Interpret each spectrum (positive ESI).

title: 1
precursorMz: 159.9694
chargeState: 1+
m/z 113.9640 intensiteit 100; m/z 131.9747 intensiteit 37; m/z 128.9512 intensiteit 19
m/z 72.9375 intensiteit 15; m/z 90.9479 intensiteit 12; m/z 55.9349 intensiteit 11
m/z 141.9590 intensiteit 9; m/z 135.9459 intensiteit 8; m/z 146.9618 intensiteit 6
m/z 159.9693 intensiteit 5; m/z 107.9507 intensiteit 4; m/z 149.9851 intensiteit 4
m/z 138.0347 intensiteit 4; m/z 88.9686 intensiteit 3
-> Reads as inorganic or metal-containing ion. It comes off at 0.9 min.

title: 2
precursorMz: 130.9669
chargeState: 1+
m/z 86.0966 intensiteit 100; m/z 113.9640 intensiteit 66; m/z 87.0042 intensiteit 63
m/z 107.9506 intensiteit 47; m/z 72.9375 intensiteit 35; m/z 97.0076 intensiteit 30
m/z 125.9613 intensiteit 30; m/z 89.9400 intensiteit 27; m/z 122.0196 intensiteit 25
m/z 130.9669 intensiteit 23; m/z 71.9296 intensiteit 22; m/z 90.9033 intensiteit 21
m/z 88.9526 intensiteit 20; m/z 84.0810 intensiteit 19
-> Reads as iron adduct ion (FeC2H5NO2+). It comes off at 1.0 min.

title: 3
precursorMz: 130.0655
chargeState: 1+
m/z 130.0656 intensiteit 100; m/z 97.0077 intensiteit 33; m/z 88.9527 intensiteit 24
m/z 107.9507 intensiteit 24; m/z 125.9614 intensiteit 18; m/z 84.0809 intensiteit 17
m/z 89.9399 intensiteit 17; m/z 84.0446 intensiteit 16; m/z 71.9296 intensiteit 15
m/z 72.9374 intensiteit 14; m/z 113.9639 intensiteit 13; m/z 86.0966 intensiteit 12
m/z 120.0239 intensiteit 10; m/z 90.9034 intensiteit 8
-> Tentative composition C9H8N+. The call may need more than this one scan. Much of the strong signal is not assigned to this ion. It comes off at 1.0 min.

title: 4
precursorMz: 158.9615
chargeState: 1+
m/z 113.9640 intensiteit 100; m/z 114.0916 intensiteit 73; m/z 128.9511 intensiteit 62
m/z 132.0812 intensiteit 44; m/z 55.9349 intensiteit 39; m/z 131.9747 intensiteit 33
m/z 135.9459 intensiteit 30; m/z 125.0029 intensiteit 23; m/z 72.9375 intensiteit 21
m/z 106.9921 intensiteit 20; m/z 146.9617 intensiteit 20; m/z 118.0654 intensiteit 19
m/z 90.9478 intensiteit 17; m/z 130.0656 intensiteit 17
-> Reads as inorganic or metal-containing ion. It comes off at 1.0 min.

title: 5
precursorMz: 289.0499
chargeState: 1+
m/z 261.0548 intensiteit 100 C17H9O3+ (CO lost); m/z 279.0656 intensiteit 20; m/z 217.0649 intensiteit 17 C16H9O+ (C2O3 lost)
m/z 262.0584 intensiteit 12; m/z 243.0442 intensiteit 11; m/z 174.0231 intensiteit 7
m/z 235.0757 intensiteit 6; m/z 91.8901 intensiteit 5; m/z 84.9599 intensiteit 4
m/z 215.0496 intensiteit 4; m/z 56.9653 intensiteit 4; m/z 192.0338 intensiteit 4
m/z 280.0687 intensiteit 4; m/z 287.1727 intensiteit 3
-> Tentative composition C18H9O4+. It comes off at 1.0 min.

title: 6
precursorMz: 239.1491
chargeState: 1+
m/z 89.0598 intensiteit 100 C4H9O2+; m/z 133.0866 intensiteit 31 C6H13O3+; m/z 138.0918 intensiteit 18
m/z 223.1449 intensiteit 12; m/z 60.0814 intensiteit 11; m/z 216.0545 intensiteit 10
m/z 216.9513 intensiteit 9; m/z 234.9617 intensiteit 8; m/z 84.9600 intensiteit 7
m/z 195.1235 intensiteit 7 C8H19O5+ (C2H4O lost); m/z 233.0235 intensiteit 7; m/z 191.7828 intensiteit 7
m/z 151.8190 intensiteit 6; m/z 203.9798 intensiteit 6
-> [M+H]+ of C10H22O6; a weak lead is pentaethylene glycol, OCCOCCOCCOCCOCCO or something close to it. It comes off at 1.0 min.
Possible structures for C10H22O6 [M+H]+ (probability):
  pentaethylene glycol, OCCOCCOCCOCCOCCO (44%)
  not listed (56%)

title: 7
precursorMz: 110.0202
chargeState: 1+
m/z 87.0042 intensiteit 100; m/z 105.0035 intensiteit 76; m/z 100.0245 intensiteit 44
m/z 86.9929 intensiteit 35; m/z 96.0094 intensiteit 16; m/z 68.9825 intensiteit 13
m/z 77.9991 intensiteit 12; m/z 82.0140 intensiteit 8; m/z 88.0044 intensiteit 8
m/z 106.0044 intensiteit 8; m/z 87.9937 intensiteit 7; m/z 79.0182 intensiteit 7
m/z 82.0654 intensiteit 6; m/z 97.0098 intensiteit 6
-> Reads as magnesium adduct ion (MgC2H4N3O+). It comes off at 1.0 min.

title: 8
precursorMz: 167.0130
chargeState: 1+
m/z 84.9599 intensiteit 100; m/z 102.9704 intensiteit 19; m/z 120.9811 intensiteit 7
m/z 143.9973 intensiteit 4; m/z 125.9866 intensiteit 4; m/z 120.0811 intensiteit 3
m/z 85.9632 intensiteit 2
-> Reads as inorganic or metal-containing ion. It comes off at 1.1 min.

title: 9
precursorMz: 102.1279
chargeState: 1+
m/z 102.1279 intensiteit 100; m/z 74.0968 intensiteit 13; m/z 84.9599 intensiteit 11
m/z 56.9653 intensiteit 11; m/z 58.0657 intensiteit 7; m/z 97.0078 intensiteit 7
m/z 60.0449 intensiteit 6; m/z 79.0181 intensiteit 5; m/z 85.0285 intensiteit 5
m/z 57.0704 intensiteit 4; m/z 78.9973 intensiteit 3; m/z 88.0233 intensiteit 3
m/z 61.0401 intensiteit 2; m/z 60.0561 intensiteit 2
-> Likely formula C6H15N ([M+H]+, ion C6H16N+). It comes off at 1.1 min.

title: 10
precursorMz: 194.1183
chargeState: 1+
m/z 194.1182 intensiteit 100 precursor; m/z 135.0445 intensiteit 53 C8H7O2+ (C3H9N lost); m/z 58.0657 intensiteit 21 C3H8N+
m/z 89.0599 intensiteit 14; m/z 149.9617 intensiteit 11; m/z 131.9514 intensiteit 10
m/z 172.9781 intensiteit 9; m/z 126.9724 intensiteit 8; m/z 141.9708 intensiteit 7
m/z 170.9734 intensiteit 7; m/z 149.0603 intensiteit 7 C9H9O2+ (C2H7N lost); m/z 85.9456 intensiteit 6
m/z 136.0482 intensiteit 6; m/z 83.9300 intensiteit 6
-> Tentative composition C11H16NO2+. It comes off at 1.3 min.
Possible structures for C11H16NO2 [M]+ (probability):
  (3-carboxyphenyl)methyl-trimethylazanium, C[N+](C)(C)Cc1cccc(C(=O)O)c1 (47%)
  (4-carboxyphenyl)methyl-trimethylazanium, C[N+](C)(C)Cc1ccc(C(=O)O)cc1 (5%)
  not listed (48%)

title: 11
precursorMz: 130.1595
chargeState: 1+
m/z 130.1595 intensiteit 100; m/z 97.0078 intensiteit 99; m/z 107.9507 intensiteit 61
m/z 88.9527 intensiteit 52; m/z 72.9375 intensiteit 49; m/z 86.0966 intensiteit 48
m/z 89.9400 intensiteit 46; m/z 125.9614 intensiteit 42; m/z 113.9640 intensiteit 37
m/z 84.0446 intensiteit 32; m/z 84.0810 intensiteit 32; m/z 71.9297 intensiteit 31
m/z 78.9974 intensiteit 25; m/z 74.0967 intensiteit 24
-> Tentative composition C8H20N+. This scan alone may not settle the call. Much of the strong signal is not assigned to this ion. It comes off at 1.3 min.

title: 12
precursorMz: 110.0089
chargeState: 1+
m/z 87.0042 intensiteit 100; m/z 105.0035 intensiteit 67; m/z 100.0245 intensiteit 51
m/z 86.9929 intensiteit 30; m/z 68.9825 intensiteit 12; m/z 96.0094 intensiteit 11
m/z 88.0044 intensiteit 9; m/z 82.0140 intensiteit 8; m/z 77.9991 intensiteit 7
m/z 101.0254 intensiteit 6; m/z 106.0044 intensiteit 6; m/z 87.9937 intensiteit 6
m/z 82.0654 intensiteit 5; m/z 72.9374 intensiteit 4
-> Reads as magnesium adduct ion (MgC3H4NO2+). It comes off at 1.3 min.

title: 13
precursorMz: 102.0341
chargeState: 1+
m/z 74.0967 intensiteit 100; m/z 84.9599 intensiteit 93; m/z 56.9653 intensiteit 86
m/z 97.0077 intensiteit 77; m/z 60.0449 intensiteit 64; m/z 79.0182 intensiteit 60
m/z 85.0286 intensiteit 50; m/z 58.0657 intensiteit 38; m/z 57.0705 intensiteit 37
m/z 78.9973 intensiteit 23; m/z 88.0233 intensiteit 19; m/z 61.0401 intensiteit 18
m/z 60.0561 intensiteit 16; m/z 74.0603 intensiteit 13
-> No formula scored well. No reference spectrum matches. It comes off at 1.4 min.

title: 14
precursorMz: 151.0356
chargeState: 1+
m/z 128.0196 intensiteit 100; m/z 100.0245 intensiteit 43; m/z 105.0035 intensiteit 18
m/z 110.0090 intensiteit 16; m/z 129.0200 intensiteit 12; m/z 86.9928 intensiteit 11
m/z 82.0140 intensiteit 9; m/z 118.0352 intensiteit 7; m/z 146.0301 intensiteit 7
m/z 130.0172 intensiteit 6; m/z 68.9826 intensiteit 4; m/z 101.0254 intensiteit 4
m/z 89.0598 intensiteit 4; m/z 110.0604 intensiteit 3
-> Reads as magnesium adduct ion (MgC5H7N2O2+). It comes off at 1.4 min.

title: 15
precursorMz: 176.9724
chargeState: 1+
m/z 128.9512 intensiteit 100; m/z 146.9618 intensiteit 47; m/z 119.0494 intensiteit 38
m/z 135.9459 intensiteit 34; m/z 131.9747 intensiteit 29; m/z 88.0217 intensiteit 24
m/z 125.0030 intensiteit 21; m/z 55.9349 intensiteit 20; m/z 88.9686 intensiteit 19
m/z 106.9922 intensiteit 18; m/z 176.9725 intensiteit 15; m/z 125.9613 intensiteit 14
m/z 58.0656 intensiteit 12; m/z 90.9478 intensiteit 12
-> Reads as inorganic or metal-containing ion. It comes off at 1.4 min.

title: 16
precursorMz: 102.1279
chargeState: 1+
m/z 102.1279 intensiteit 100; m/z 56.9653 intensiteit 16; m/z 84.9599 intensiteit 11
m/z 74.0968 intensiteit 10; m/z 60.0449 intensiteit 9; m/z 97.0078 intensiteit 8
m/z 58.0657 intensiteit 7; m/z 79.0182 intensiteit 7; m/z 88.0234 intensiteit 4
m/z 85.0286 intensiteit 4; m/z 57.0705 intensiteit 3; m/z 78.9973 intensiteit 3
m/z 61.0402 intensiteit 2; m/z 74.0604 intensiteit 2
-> Likely formula C6H15N ([M+H]+, ion C6H16N+). It comes off at 1.4 min.

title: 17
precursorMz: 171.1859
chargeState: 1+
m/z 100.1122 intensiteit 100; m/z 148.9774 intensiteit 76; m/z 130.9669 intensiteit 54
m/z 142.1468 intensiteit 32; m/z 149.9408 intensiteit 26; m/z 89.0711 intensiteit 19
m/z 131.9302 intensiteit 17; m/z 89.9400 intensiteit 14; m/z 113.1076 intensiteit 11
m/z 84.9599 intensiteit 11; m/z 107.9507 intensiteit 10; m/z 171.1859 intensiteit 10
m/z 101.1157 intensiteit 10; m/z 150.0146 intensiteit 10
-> Likely formula C10H22N2 ([M+H]+, ion C10H23N2+). Much of the strong signal is not assigned to this ion. It comes off at 1.4 min.

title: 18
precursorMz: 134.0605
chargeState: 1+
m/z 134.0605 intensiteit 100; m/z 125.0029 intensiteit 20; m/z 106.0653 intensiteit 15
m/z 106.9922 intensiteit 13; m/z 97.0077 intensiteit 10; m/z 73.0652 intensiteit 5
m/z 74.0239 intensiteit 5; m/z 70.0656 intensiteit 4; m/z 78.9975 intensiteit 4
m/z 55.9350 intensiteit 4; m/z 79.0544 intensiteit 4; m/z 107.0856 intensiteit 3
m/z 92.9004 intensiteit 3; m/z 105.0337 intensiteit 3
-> Composition C8H8NO+; not identified further. It comes off at 1.4 min.

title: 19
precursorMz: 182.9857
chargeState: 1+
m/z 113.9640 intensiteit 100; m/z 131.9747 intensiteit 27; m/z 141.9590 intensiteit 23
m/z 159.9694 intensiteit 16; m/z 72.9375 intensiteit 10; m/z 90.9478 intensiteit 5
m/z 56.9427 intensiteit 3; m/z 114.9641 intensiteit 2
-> Reads as inorganic or metal-containing ion. It comes off at 1.5 min.

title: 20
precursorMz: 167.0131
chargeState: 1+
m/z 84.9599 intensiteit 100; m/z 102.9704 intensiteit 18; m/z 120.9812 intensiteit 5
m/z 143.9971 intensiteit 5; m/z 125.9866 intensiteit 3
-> Reads as inorganic or metal-containing ion. It comes off at 1.6 min.

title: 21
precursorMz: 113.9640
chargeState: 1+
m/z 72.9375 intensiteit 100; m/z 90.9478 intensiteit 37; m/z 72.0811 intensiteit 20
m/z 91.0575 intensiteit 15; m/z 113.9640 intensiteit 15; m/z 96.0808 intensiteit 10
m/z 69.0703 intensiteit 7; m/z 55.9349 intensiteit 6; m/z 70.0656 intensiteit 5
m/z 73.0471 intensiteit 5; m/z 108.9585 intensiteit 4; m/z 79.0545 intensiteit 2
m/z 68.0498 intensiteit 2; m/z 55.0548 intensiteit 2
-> Reads as iron adduct ion (FeC2H4NO+). It comes off at 1.6 min.

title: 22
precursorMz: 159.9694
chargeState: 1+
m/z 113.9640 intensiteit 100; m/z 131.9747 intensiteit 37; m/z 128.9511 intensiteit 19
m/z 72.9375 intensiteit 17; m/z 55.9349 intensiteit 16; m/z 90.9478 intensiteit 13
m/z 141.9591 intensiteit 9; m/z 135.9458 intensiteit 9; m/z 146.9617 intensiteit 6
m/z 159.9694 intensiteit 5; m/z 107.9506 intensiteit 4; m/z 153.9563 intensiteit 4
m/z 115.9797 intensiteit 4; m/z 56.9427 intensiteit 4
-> Reads as inorganic or metal-containing ion. It comes off at 1.6 min.

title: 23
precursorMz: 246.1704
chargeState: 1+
m/z 85.0286 intensiteit 100 C4H5O2+; m/z 246.1703 intensiteit 51 precursor; m/z 224.9271 intensiteit 19
m/z 60.0813 intensiteit 12 C3H10N+; m/z 124.0873 intensiteit 8; m/z 205.9976 intensiteit 8
m/z 154.8244 intensiteit 8; m/z 87.0338 intensiteit 8; m/z 185.0077 intensiteit 7
m/z 228.7512 intensiteit 7; m/z 97.0101 intensiteit 7; m/z 127.9273 intensiteit 7
m/z 197.0781 intensiteit 7; m/z 111.9062 intensiteit 7
-> Tentative composition C12H24NO4+. It comes off at 1.7 min.

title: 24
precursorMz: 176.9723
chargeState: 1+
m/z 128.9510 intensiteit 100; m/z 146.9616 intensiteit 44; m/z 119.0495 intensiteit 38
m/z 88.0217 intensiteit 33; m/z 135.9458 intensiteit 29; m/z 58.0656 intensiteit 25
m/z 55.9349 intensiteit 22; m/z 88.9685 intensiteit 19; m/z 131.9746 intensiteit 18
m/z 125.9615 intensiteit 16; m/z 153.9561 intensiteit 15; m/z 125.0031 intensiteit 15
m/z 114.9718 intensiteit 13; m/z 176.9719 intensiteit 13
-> Reads as inorganic or metal-containing ion. It comes off at 1.8 min.

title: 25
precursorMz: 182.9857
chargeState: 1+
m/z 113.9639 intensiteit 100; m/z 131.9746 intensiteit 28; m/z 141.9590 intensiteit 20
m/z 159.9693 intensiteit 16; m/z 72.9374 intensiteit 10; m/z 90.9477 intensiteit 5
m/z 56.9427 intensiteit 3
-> Reads as inorganic or metal-containing ion. It comes off at 1.8 min.

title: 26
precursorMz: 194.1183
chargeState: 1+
m/z 194.1183 intensiteit 100 precursor; m/z 135.0445 intensiteit 40 C8H7O2+ (C3H9N lost); m/z 58.0656 intensiteit 17 C3H8N+
m/z 89.0598 intensiteit 11; m/z 170.9734 intensiteit 8; m/z 136.0479 intensiteit 6
m/z 172.9778 intensiteit 6; m/z 142.9784 intensiteit 5; m/z 149.9622 intensiteit 5
m/z 149.0604 intensiteit 4 C9H9O2+ (C2H7N lost); m/z 131.9513 intensiteit 4; m/z 125.9645 intensiteit 4
m/z 119.9515 intensiteit 3; m/z 172.8337 intensiteit 3
-> Tentative composition C11H16NO2+. It comes off at 1.8 min.
Possible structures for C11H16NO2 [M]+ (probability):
  (3-carboxyphenyl)methyl-trimethylazanium, C[N+](C)(C)Cc1cccc(C(=O)O)c1 (47%)
  (4-carboxyphenyl)methyl-trimethylazanium, C[N+](C)(C)Cc1ccc(C(=O)O)cc1 (5%)
  not listed (48%)

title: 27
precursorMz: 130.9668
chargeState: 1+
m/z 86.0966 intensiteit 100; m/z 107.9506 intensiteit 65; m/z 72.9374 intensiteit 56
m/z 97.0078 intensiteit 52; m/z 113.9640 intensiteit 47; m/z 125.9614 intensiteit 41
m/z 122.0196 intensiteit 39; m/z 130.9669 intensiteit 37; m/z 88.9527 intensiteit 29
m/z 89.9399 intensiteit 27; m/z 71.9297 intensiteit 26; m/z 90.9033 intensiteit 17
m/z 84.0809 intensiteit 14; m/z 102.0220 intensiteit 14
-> Reads as iron adduct ion (FeC2H5NO2+). It comes off at 1.8 min.

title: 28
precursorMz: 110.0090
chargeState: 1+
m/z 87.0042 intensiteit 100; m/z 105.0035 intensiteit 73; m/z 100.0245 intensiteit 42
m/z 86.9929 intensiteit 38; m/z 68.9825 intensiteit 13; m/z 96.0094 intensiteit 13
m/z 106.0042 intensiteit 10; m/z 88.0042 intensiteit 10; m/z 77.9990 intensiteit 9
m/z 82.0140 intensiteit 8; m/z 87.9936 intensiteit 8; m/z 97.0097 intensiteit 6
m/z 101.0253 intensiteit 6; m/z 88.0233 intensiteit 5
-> Reads as magnesium adduct ion (MgC3H4NO2+). It comes off at 1.9 min.

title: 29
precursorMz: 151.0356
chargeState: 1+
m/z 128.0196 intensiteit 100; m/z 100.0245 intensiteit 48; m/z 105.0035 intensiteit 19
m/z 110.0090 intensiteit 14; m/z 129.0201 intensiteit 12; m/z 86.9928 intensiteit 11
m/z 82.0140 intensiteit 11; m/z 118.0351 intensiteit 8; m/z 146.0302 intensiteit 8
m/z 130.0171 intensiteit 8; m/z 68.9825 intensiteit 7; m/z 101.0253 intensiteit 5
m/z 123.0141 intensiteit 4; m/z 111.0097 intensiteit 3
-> Reads as magnesium adduct ion (MgC5H7N2O2+). It comes off at 1.9 min.
